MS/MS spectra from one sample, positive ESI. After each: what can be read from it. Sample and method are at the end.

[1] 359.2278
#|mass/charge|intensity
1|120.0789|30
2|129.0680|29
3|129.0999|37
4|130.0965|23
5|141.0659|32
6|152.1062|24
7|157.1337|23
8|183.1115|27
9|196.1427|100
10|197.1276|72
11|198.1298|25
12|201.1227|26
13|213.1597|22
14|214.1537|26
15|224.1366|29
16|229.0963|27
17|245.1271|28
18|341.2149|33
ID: Tentative composition C16H31N4O5+. This spectrum alone may not be enough to confirm it. Confidence 0.54. It comes off at 147 s.
Peak assignments: 341.2149 C16H29N4O4+; 214.1537 C10H20N3O2+; 213.1597 C11H21N2O2+; 201.1227 C9H17N2O3+; 197.1276 C10H17N2O2+; 196.1427 C10H18N3O+; 183.1115 C9H15N2O2+; 157.1337 C8H17N2O+; 152.1062 C9H14NO+; 141.0659 C6H9N2O2+; 130.0965 C5H12N3O+; 129.0680 C10H9+

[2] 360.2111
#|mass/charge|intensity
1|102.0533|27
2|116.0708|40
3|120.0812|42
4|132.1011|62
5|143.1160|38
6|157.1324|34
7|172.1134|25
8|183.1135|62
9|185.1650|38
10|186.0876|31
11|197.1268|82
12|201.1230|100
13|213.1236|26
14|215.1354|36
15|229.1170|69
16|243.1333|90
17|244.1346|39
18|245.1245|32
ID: Tentative composition C16H30N3O6+. This scan alone may not settle the call. Confidence 0.82. It comes off at 179 s.
Peak assignments: 243.1333 C11H19N2O4+; 229.1170 C10H17N2O4+; 213.1236 C10H17N2O3+; 201.1230 C9H17N2O3+; 197.1268 C10H17N2O2+; 186.0876 C7H12N3O3+; 185.1650 C10H21N2O+; 183.1135 C9H15N2O2+; 172.1134 C12H14N+; 157.1324 C8H17N2O+; 132.1011 C6H14NO2+; 120.0812 C8H10N+; 116.0708 C5H10NO2+; 102.0533 C4H8NO2+

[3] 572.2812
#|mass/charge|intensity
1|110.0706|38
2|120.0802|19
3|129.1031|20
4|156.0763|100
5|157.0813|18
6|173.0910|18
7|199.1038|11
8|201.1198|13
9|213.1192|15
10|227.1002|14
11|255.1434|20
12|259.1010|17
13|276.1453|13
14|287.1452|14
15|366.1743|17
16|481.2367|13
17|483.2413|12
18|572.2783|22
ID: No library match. No confident formula. It comes off at 165 s.

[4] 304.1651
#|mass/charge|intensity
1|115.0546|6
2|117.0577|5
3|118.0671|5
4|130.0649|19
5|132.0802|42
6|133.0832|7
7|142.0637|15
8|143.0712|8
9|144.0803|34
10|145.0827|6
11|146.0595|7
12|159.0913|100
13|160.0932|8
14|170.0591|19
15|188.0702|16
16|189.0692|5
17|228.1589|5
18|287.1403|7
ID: Likely tryptophylvaline, CC(C)C(NC(=O)C(N)Cc1c[nH]c2ccccc12)C(=O)O or a close isomer (C16H21N3O3, [M+H]+). Confidence 0.70. It comes off at 168 s.
Peak assignments: 287.1403 C16H19N2O3+; 189.0692 C15H9+; 188.0702 C11H10NO2+; 170.0591 C11H8NO+; 159.0913 C10H11N2+; 146.0595 C9H8NO+; 144.0803 C10H10N+; 143.0712 C7H11O3+; 142.0637 C10H8N+; 132.0802 C9H10N+; 130.0649 C9H8N+; 118.0671 C8H8N+; 115.0546 C9H7+
Ranked candidates for C16H21N3O3 [M+H]+: 0.70 tryptophylvaline, CC(C)C(NC(=O)C(N)Cc1c[nH]c2ccccc12)C(=O)O; 0.30 other

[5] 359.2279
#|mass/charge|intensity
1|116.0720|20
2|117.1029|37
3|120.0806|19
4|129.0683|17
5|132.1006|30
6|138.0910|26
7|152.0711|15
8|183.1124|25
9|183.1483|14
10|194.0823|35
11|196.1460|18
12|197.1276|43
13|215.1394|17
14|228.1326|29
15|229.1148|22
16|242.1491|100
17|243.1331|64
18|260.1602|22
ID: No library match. No confident formula. Small ions: 117.1029 C5H13N2O+, 116.0720 C5H10NO2+. It comes off at 169 s.

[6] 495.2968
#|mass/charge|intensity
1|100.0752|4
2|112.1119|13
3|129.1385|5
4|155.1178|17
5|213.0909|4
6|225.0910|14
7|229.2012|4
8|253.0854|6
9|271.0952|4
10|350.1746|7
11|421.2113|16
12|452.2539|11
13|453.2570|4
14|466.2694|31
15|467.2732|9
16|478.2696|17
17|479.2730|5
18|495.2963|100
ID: Ion C28H39N4O4+, likely [M+H]+ of C28H38N4O4; structure open. Likely class: Macrolactams. Confidence 0.77. It comes off at 186 s.
Peak assignments: 495.2963 precursor; 478.2696 C28H36N3O4+; 466.2694 C27H36N3O4+; 452.2539 C26H34N3O4+; 421.2113 C25H29N2O4+; 350.1746 C22H24NO3+; 253.0854 C16H13O3+; 229.2012 C11H25N4O+; 225.0910 C15H13O2+; 213.0909 C14H13O2+; 155.1178 C8H15N2O+; 129.1385 C7H17N2+; 112.1119 C7H14N+; 100.0752 C5H10NO+
Ranked candidates for C28H38N4O4 [M+H]+: 0.17 O=C1CC2NCCCNCCCCN(CCCN1)C(=O)CCc1ccc(O)c(c1)Oc1ccc2cc1 (in silico); 0.83 other

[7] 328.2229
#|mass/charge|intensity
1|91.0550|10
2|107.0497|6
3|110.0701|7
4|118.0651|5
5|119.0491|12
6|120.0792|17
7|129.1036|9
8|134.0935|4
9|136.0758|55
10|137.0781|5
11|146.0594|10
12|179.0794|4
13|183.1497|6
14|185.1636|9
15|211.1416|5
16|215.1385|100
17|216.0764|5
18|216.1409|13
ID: [M+H]+ of C16H29N3O4; a weak lead is Ile-Pro-Val, CCC(C)C(N)C(=O)N1CCCC1C(=O)NC(C(=O)O)C(C)C or something close to it. Confidence 0.51. It comes off at 178 s.
Peak assignments: 215.1385 C10H19N2O3+; 185.1636 C10H21N2O+; 183.1497 C10H19N2O+; 146.0594 C9H8NO+; 136.0758 C8H10NO+; 134.0935 C4H12N3O2+; 129.1036 C6H13N2O+; 120.0792 C8H10N+; 119.0491 C8H7O+; 118.0651 C8H8N+; 110.0701 C5H8N3+; 107.0497 C7H7O+; 91.0550 C7H7+
Ranked candidates for C16H29N3O4 [M+H]+: 0.30 Ile-Pro-Val, CCC(C)C(N)C(=O)N1CCCC1C(=O)NC(C(=O)O)C(C)C; 0.06 Leu-Pro-Val, CC(C)CC(N)C(=O)N1CCCC1C(=O)NC(C(=O)O)C(C)C; 0.04 Diprotin B, CC(C)CC(NC(=O)C1CCCN1C(=O)C(N)C(C)C)C(=O)O; 0.60 other

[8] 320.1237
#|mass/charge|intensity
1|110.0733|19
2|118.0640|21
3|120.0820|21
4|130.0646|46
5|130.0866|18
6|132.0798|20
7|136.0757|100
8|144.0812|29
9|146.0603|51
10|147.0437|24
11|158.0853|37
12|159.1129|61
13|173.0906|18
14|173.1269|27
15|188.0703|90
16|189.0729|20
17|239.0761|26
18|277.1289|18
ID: Tentative composition C15H18N3O5+. Confidence 0.59. It comes off at 138 s.
Peak assignments: 188.0703 C11H10NO2+; 173.0906 C7H13N2O3+; 147.0437 C9H7O2+; 146.0603 C9H8NO+; 144.0812 C10H10N+; 136.0757 C8H10NO+; 132.0798 C9H10N+; 130.0866 C6H12NO2+; 130.0646 C9H8N+; 120.0820 C8H10N+; 118.0640 C8H8N+
Ranked candidates for C15H17N3O5 [M+H]+: 0.39 aspartyltryptophan, NC(CC(=O)O)C(=O)NC(Cc1c[nH]c2ccccc12)C(=O)O; 0.61 other

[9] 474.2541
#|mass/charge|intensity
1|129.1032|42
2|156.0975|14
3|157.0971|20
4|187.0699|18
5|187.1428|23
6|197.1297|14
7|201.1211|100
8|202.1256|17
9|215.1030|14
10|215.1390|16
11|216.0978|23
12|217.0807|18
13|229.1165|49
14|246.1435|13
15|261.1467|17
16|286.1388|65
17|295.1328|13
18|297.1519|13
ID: Ion C20H36N5O8+, likely [M+H]+ of C20H35N5O8; structure open. This scan alone may not settle the call. Confidence 0.82. It comes off at 162 s.
Peak assignments: 246.1435 C10H20N3O4+; 217.0807 C8H13N2O5+; 216.0978 C8H14N3O4+; 215.1390 C10H19N2O3+; 215.1030 C9H15N2O4+; 197.1297 C10H17N2O2+; 157.0971 C7H13N2O2+; 129.1032 C6H13N2O+

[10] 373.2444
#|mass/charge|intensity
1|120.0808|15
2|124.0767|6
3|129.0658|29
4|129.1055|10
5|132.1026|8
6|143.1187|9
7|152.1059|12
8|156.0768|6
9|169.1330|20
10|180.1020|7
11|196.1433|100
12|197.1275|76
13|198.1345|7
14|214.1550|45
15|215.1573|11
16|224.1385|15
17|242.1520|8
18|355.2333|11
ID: Ion C17H33N4O5+, likely [M+H]+ of C17H32N4O5; structure open. This scan alone may not settle the call. Confidence 0.81. It comes off at 185 s.
Peak assignments: 355.2333 C17H31N4O4+; 224.1385 C11H18N3O2+; 214.1550 C10H20N3O2+; 197.1275 C10H17N2O2+; 196.1433 C10H18N3O+; 180.1020 C10H14NO2+; 169.1330 C9H17N2O+; 156.0768 C6H10N3O2+; 143.1187 C7H15N2O+; 132.1026 C6H14NO2+; 129.0658 C5H9N2O2+; 124.0767 C7H10NO+; 120.0808 C8H10N+

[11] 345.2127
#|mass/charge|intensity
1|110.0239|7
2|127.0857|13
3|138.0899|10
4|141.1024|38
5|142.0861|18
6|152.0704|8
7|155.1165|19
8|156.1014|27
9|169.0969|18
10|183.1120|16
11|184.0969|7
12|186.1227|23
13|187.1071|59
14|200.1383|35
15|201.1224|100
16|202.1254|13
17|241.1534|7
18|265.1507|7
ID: Tentative composition C15H29N4O5+. Confidence 0.51. It comes off at 149 s.
Peak assignments: 265.1507 C9H21N4O5+; 201.1224 C9H17N2O3+; 200.1383 C9H18N3O2+; 187.1071 C8H15N2O3+; 186.1227 C8H16N3O2+; 184.0969 C9H14NO3+; 183.1120 C9H15N2O2+; 169.0969 C8H13N2O2+; 156.1014 C8H14NO2+; 155.1165 C8H15N2O+; 152.0704 C8H10NO2+; 142.0861 C7H12NO2+; 141.1024 C7H13N2O+; 127.0857 C6H11N2O+; 110.0239 C5H4NO2+

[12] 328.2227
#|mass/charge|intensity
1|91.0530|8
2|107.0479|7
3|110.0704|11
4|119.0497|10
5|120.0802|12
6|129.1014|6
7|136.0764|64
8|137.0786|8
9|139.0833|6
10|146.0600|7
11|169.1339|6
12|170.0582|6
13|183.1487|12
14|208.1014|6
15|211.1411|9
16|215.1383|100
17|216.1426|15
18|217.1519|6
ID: Ion C16H30N3O4+, likely [M+H]+ of C16H29N3O4; structure open. This scan alone may not settle the call. Confidence 0.73. It comes off at 177 s.
Peak assignments: 215.1383 C10H19N2O3+; 183.1487 C10H19N2O+; 169.1339 C9H17N2O+; 146.0600 C9H8NO+; 136.0764 C8H10NO+; 129.1014 C6H13N2O+; 120.0802 C8H10N+; 119.0497 C8H7O+; 110.0704 C5H8N3+; 91.0530 C7H7+
Ranked candidates for C16H29N3O4 [M+H]+: 0.35 Ile-Pro-Val, CCC(C)C(N)C(=O)N1CCCC1C(=O)NC(C(=O)O)C(C)C; 0.04 Leu-Pro-Val, CC(C)CC(N)C(=O)N1CCCC1C(=O)NC(C(=O)O)C(C)C; 0.61 other

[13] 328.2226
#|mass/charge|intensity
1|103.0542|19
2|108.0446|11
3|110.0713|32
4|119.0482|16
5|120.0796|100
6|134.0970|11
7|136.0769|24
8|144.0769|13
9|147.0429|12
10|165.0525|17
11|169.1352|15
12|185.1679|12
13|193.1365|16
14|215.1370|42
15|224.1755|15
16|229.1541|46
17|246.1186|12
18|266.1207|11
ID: Tentative composition C16H30N3O4+. This scan alone may not settle the call. Confidence 0.72. It comes off at 159 s.
Peak assignments: 229.1541 C11H21N2O3+; 224.1755 C12H22N3O+; 215.1370 C10H19N2O3+; 169.1352 C9H17N2O+; 144.0769 C5H10N3O2+; 136.0769 C8H10NO+; 134.0970 C9H12N+; 120.0796 C8H10N+; 119.0482 C8H7O+; 110.0713 C5H8N3+; 108.0446 C6H6NO+; 103.0542 C8H7+

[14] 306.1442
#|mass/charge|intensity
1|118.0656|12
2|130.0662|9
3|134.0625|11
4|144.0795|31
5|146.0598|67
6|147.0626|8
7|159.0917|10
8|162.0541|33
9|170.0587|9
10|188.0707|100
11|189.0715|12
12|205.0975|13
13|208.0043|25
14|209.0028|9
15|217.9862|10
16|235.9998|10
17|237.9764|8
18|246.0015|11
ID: Tentative composition C15H20N3O4+. Likely class: Carboxylic acids and derivatives. Confidence 0.59. It comes off at 130 s.
Peak assignments: 205.0975 C11H13N2O2+; 188.0707 C11H10NO2+; 170.0587 C11H8NO+; 162.0541 C9H8NO2+; 159.0917 C10H11N2+; 146.0598 C9H8NO+; 144.0795 C10H10N+; 130.0662 C9H8N+; 118.0656 C8H8N+

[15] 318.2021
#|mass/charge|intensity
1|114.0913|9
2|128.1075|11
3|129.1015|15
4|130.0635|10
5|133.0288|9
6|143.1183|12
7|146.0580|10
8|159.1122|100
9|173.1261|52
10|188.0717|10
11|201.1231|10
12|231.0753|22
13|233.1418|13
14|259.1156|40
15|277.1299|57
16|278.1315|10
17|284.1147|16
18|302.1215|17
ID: Tentative composition C14H28N3O5+. This scan alone may not settle the call. It comes off at 148 s.

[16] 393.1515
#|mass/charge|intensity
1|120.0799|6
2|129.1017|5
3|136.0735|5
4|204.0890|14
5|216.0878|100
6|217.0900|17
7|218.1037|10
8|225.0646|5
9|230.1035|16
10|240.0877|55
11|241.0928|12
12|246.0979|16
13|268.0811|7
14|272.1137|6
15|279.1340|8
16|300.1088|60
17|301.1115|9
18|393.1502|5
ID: [M+H]+ of C16H20N6O6; best candidate, uncertain: COC(=O)NC(C(=O)OC)C(O)Cc1c(C)nc2n(C)c3nc[nH]c3c(=O)n12. Confidence 0.64. It comes off at 189 s.
Peak assignments: 393.1502 precursor; 300.1088 C14H14N5O3+; 129.1017 C6H13N2O+; 120.0799 C8H10N+
Ranked candidates for C16H20N6O6 [M+H]+: 0.64 COC(=O)NC(C(=O)OC)C(O)Cc1c(C)nc2n(C)c3nc[nH]c3c(=O)n12; 0.03 COC(=O)NC(CC(O)c1c(C)nc2n(C)c3nc[nH]c3c(=O)n12)C(=O)OC (in silico); 0.33 other

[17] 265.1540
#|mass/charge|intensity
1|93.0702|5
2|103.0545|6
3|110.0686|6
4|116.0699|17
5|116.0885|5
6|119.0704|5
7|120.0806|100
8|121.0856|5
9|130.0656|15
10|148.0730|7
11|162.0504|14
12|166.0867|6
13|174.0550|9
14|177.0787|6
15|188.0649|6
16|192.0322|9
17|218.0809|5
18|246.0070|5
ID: Tentative composition C14H21N2O3+. Confidence 0.70. It comes off at 129 s.
Peak assignments: 166.0867 C9H12NO2+; 130.0656 C9H8N+; 120.0806 C8H10N+; 119.0704 C5H11O3+; 116.0699 C5H10NO2+; 103.0545 C8H7+; 93.0702 C7H9+

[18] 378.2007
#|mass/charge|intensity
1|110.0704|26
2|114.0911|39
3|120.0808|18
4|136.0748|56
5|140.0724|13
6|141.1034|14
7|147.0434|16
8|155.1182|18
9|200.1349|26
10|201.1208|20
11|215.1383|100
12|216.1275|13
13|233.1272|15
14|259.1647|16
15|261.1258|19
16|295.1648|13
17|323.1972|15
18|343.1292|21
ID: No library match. No confident formula. Small ions: 140.0724 C7H10NO2+. It comes off at 160 s.

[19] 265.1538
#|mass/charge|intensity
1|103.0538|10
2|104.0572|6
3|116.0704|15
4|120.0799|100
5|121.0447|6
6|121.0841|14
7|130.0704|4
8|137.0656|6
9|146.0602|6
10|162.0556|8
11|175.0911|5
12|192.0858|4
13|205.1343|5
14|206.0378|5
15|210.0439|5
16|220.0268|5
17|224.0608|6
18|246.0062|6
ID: Ion C14H21N2O3+, likely [M+H]+ of C14H20N2O3; structure open. Confidence 0.80. It comes off at 130 s.
Peak assignments: 205.1343 C12H17N2O+; 162.0556 C9H8NO2+; 146.0602 C9H8NO+; 120.0799 C8H10N+; 116.0704 C5H10NO2+; 103.0538 C8H7+

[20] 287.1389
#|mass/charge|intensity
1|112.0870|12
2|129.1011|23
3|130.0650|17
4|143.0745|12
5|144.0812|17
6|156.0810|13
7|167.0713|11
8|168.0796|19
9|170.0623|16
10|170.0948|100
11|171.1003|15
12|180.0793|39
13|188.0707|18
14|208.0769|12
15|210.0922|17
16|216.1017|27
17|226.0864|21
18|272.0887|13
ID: Tentative composition C16H19N2O3+. Confidence 0.52. It comes off at 170 s.
Peak assignments: 226.0864 C14H12NO2+; 216.1017 C13H14NO2+; 210.0922 C14H12NO+; 208.0769 C14H10NO+; 188.0707 C11H10NO2+; 180.0793 C13H10N+; 170.0948 C12H12N+; 168.0796 C12H10N+; 167.0713 C9H11O3+; 156.0810 C11H10N+; 144.0812 C10H10N+; 130.0650 C9H8N+; 129.1011 C6H13N2O+

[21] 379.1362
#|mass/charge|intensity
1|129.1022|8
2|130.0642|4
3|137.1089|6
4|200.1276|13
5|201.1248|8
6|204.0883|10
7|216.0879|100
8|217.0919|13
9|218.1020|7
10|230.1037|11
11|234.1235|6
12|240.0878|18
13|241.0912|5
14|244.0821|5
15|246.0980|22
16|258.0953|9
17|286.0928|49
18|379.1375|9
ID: Ion C15H19N6O6+, likely [M+H]+ of C15H18N6O6; structure open. Confidence 0.86. It comes off at 150 s.
Peak assignments: 379.1375 precursor; 286.0928 C13H12N5O3+; 258.0953 C11H16NO6+; 234.1235 C12H16N3O2+; 137.1089 C8H13N2+; 130.0642 C9H8N+; 129.1022 C6H13N2O+
Ranked candidates for C15H18N6O6 [M+H]+: 0.22 COC(=O)NC(C(=O)O)C(O)Cc1c(C)nc2n(C)c3nc[nH]c3c(=O)n12 (in silico); 0.78 other

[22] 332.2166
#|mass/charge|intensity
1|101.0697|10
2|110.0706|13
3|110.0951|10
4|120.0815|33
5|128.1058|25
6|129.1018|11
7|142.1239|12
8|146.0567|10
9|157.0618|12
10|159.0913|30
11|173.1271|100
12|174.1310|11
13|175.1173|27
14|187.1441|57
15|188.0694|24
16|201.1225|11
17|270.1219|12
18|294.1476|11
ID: Ion C15H30N3O5+, likely [M+H]+ of C15H29N3O5; structure open. This scan alone may not settle the call. Confidence 0.88. It comes off at 139 s.
Peak assignments: 201.1225 C9H17N2O3+; 187.1441 C9H19N2O2+; 173.1271 C8H17N2O2+; 159.0913 C10H11N2+; 157.0618 C6H9N2O3+; 146.0567 C4H8N3O3+; 142.1239 C8H16NO+; 129.1018 C6H13N2O+; 128.1058 C7H14NO+; 120.0815 C8H10N+; 110.0951 C7H12N+; 110.0706 C5H8N3+; 101.0697 C4H9N2O+

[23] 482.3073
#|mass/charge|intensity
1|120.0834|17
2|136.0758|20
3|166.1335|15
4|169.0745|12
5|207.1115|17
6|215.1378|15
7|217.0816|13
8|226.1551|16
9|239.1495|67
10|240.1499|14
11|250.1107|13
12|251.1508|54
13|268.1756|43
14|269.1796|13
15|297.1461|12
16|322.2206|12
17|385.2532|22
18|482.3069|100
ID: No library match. No confident formula. It comes off at 161 s.

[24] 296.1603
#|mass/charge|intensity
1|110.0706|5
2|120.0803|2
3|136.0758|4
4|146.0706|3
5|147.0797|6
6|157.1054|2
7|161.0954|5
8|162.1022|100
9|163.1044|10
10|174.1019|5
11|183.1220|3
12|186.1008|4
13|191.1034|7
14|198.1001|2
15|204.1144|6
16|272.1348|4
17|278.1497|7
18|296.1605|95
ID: Ion C14H22N3O4+, likely [M+H]+ of C14H21N3O4; structure open. Confidence 0.76. It comes off at 171 s.
Peak assignments: 296.1605 precursor; 278.1497 C14H20N3O3+; 204.1144 C11H14N3O+; 191.1034 C7H15N2O4+; 174.1019 C10H12N3+; 162.1022 C9H12N3+; 161.0954 C11H13O+; 147.0797 C10H11O+; 110.0706 C5H8N3+
Ranked candidates for C14H21N3O4 [M+H]+: 0.19 Cc1cc2nc(N)n(CC(O)C(O)C(O)CO)c2cc1C (in silico); 0.81 other

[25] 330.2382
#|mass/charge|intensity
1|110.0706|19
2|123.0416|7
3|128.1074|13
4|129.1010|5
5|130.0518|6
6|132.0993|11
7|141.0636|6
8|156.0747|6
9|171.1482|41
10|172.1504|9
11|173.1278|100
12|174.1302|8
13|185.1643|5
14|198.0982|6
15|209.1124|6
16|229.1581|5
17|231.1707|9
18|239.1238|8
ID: Ion C16H32N3O4+, likely [M+H]+ of C16H31N3O4; structure open. This scan alone may not settle the call. Confidence 0.70. It comes off at 191 s.
Peak assignments: 231.1707 C11H23N2O3+; 185.1643 C10H21N2O+; 173.1278 C8H17N2O2+; 171.1482 C9H19N2O+; 129.1010 C6H13N2O+; 128.1074 C7H14NO+; 123.0416 C2H7N2O4+; 110.0706 C5H8N3+
Ranked candidates for C16H31N3O4 [M+H]+: 0.32 Val-Val-Ile, CCC(C)C(NC(=O)C(NC(=O)C(N)C(C)C)C(C)C)C(=O)O; 0.68 other

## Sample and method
Organisms in the study include: Homo sapiens, Rattus norvegicus
Mass spectrometer: maXis
Preparation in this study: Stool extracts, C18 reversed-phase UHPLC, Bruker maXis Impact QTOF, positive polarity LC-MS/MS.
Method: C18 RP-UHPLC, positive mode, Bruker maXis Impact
Material: stool
Study: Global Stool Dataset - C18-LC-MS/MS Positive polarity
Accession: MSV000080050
